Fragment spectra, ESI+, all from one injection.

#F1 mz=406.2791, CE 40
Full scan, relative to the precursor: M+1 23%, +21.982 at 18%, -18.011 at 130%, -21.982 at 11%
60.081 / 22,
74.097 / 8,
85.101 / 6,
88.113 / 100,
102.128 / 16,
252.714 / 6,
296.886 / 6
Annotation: Fragments with one fitting formula: 102.128 C6H16N+, 88.113 C5H14N+, 85.101 C6H13+, 74.097 C4H12N+, 60.081 C3H10N+. Formula candidates: C20H40NO7+ (83% of fragment height). Retention time: 16.9 min.

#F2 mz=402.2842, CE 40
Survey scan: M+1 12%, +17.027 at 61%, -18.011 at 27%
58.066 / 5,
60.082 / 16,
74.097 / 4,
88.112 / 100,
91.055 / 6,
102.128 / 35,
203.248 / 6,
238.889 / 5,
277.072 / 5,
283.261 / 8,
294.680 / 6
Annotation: Best ion formula, uncertain: C21H40NO6+. Retention time: 16.9 min.
Peaks: m/z 102.128 C6H16N+; m/z 91.055 C7H7+; m/z 88.112 C5H14N+; m/z 74.097 C4H12N+; m/z 60.082 C3H10N+; m/z 58.066 C3H8N+

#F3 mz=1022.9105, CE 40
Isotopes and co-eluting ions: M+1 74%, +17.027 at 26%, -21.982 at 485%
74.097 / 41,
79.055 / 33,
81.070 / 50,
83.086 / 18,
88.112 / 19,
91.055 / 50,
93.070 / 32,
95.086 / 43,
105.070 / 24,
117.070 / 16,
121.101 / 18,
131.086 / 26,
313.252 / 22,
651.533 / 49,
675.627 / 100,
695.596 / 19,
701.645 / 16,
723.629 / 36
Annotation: Best ion formula, uncertain: C66H120NO6+. A better scan would help confirm this. Retention time: 16.9 min.
Peaks: m/z 723.629 C48H83O4+; m/z 701.645 C46H85O4+; m/z 695.596 C46H79O4+; m/z 675.627 C44H83O4+; m/z 313.252 C22H33O+; m/z 131.086 C10H11+; m/z 121.101 C9H13+; m/z 117.070 C9H9+; m/z 105.070 C8H9+; m/z 95.086 C7H11+; m/z 93.070 C7H9+; m/z 91.055 C7H7+; m/z 83.086 C6H11+; m/z 81.070 C6H9+; m/z 79.055 C6H7+

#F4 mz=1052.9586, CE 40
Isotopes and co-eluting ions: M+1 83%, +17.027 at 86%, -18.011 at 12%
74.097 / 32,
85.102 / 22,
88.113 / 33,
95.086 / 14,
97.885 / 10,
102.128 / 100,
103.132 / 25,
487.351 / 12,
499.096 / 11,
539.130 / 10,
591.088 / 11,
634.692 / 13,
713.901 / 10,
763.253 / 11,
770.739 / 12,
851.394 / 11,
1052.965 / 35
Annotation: Fragments with one fitting formula: 102.128 C6H16N+, 95.086 C7H11+, 88.113 C5H14N+, 85.102 C6H13+, 74.097 C4H12N+. Retention time: 16.9 min.

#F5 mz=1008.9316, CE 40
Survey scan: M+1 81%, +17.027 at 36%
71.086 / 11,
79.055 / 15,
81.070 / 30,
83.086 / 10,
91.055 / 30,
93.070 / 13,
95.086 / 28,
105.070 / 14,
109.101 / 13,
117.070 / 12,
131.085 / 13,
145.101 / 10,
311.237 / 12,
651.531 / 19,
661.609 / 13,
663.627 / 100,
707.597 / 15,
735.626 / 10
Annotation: Best ion formula, uncertain: C66H122NO5+. This ion alone may not settle the call. Retention time: 16.9 min.
Peaks: m/z 663.627 C43H83O4+; m/z 311.237 C22H31O+; m/z 145.101 C11H13+; m/z 131.085 C10H11+; m/z 117.070 C9H9+; m/z 109.101 C8H13+; m/z 105.070 C8H9+; m/z 95.086 C7H11+; m/z 93.070 C7H9+; m/z 91.055 C7H7+; m/z 83.086 C6H11+; m/z 81.070 C6H9+; m/z 79.055 C6H7+; m/z 71.086 C5H11+

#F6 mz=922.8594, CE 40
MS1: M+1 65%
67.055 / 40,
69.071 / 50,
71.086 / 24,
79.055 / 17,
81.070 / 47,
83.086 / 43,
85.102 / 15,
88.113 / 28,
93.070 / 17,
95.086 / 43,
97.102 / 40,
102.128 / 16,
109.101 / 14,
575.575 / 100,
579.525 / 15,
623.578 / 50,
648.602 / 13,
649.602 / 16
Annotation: Fragments with one fitting formula: 109.101 C8H13+, 102.128 C6H16N+, 97.102 C7H13+, 95.086 C7H11+, 93.070 C7H9+, 88.113 C5H14N+, 85.102 C6H13+, 83.086 C6H11+, 81.070 C6H9+, 79.055 C6H7+, 71.086 C5H11+, 69.071 C5H9+, 67.055 C5H7+. Retention time: 16.9 min.

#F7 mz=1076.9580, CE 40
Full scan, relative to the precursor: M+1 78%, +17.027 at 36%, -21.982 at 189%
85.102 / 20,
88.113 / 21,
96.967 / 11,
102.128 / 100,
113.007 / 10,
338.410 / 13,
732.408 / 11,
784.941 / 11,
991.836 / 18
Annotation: Fragments with one fitting formula: 102.128 C6H16N+, 88.113 C5H14N+, 85.102 C6H13+. Retention time: 17.0 min.

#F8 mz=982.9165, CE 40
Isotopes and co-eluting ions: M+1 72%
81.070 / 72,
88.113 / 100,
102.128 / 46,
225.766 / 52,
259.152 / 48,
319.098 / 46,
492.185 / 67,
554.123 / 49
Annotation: Best ion formula, uncertain: C64H120NO5+. This ion alone may not settle the call. Retention time: 17.0 min.

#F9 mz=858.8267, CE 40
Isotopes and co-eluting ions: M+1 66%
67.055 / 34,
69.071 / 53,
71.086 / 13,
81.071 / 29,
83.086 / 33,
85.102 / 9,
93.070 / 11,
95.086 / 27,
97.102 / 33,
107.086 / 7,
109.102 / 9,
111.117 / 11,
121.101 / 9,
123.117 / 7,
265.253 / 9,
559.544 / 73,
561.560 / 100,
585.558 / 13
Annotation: Fragments with one fitting formula: 123.117 C9H15+, 121.101 C9H13+, 111.117 C8H15+, 109.102 C8H13+, 107.086 C8H11+, 97.102 C7H13+, 95.086 C7H11+, 93.070 C7H9+, 85.102 C6H13+, 83.086 C6H11+, 81.071 C6H9+, 71.086 C5H11+, 69.071 C5H9+, 67.055 C5H7+. Retention time: 17.0 min.

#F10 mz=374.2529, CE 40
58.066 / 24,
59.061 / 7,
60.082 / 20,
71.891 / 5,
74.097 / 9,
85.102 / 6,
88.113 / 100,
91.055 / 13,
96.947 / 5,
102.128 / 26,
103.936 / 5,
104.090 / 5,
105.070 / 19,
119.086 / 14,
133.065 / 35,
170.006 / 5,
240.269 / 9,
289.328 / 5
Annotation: Best ion formula, uncertain: C19H36NO6+. The spectrum may be mixed. Retention time: 17.0 min.
Peaks: m/z 240.269 C16H34N+; m/z 133.065 C9H9O+; m/z 119.086 C9H11+; m/z 105.070 C8H9+; m/z 102.128 C6H16N+; m/z 91.055 C7H7+; m/z 88.113 C5H14N+; m/z 85.102 C6H13+; m/z 74.097 C4H12N+; m/z 60.082 C3H10N+; m/z 58.066 C3H8N+

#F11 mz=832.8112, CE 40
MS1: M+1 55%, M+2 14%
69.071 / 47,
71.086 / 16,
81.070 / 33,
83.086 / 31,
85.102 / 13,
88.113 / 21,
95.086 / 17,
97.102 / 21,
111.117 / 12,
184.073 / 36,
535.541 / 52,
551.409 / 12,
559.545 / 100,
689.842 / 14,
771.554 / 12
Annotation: Fragments with one fitting formula: 111.117 C8H15+, 97.102 C7H13+, 95.086 C7H11+, 88.113 C5H14N+, 85.102 C6H13+, 83.086 C6H11+, 81.070 C6H9+, 71.086 C5H11+, 69.071 C5H9+. Retention time: 17.0 min.

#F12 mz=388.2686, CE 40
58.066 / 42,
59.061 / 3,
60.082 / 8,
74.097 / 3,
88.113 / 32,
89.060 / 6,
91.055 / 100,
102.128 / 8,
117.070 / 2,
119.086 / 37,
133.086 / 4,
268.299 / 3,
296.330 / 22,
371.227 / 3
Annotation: Formula candidates: C20H38NO6+ (82% of fragment height). If C20H38NO6+: fragment formulas: 119.086 C9H11+, 102.128 C6H16N+, 91.055 C7H7+, 89.060 C4H9O2+, 88.113 C5H14N+, 60.082 C3H10N+, 58.066 C3H8N+. The spectrum may be mixed. Retention time: 17.0 min.

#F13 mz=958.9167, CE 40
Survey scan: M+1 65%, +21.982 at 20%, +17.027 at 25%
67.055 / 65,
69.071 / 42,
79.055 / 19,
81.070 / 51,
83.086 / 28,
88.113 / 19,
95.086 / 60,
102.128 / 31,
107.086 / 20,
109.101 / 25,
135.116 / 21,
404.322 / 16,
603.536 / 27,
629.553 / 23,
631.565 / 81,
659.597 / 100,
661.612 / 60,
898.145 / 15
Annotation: Fragments with one fitting formula: 135.116 C10H15+, 109.101 C8H13+, 107.086 C8H11+, 102.128 C6H16N+, 95.086 C7H11+, 88.113 C5H14N+, 83.086 C6H11+, 81.070 C6H9+, 79.055 C6H7+, 69.071 C5H9+, 67.055 C5H7+. Retention time: 17.0 min.

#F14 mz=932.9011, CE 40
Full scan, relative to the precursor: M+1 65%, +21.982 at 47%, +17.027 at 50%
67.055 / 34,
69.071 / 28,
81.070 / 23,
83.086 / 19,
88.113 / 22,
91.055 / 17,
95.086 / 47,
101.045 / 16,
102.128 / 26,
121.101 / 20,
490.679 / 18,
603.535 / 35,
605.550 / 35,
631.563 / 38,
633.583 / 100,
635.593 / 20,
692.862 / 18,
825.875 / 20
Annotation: Best ion formula, uncertain: C60H118NO5+. Retention time: 17.0 min.
Peaks: m/z 633.583 C41H77O4+; m/z 605.550 C39H73O4+; m/z 121.101 C9H13+; m/z 95.086 C7H11+; m/z 91.055 C7H7+; m/z 83.086 C6H11+; m/z 81.070 C6H9+; m/z 69.071 C5H9+; m/z 67.055 C5H7+

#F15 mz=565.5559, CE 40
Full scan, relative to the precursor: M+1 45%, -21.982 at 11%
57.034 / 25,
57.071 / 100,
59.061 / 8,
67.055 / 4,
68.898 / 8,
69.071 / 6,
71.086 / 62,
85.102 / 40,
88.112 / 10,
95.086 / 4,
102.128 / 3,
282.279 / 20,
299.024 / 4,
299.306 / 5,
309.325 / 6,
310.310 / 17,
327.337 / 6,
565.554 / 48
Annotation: Fragments with one fitting formula: 88.112 C5H14N+, 85.102 C6H13+, 71.086 C5H11+, 69.071 C5H9+, 59.061 C2H7N2+, 57.071 C4H9+, 57.034 C3H5O+. Retention time: 17.0 min.

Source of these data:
Species: Mus musculus
Instrument: Thermo Q Exactive Plus Orbitrap
Sample metadata: time: 3 days post-surgery; method: positive ion mode, reversed phase C18; material: heart; genotype: Fgf21 floxed control (wild type); treatment: sham surgery (control); surgery: Sham
Title: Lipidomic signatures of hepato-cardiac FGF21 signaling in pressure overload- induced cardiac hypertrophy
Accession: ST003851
